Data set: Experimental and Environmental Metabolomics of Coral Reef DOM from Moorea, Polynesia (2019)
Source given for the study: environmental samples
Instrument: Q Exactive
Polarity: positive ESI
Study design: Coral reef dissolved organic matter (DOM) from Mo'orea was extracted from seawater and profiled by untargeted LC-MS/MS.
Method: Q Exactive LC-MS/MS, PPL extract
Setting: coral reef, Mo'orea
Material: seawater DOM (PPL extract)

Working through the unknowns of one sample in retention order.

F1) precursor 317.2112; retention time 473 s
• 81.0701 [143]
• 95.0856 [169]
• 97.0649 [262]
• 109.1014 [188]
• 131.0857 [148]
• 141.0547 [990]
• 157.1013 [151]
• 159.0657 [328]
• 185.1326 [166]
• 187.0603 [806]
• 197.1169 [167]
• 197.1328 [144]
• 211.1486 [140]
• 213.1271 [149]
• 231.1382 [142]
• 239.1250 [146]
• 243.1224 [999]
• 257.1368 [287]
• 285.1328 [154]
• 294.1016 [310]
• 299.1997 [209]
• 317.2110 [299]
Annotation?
Mass differences fit H2O to 299.1997. The ion is C20H29O3+.

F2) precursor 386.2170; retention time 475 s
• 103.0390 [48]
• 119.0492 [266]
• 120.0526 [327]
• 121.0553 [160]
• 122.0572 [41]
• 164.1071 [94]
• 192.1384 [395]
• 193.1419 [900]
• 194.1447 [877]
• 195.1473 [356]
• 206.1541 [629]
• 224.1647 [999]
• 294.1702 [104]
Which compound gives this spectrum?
Mass differences fit C6H10O5 to 224.1647, C6H12O6 to 206.1541. Ion formula probably C19H32NO7+. This scan alone may not settle the call.

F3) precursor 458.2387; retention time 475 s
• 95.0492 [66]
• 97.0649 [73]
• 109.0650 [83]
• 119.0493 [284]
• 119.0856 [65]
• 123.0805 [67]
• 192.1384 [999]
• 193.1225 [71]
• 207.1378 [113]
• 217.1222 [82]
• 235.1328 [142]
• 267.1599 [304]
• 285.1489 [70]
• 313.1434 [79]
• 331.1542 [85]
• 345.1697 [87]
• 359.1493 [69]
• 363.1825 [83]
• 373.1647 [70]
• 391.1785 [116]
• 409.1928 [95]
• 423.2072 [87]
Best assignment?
Ion formula probably C22H36NO9+.
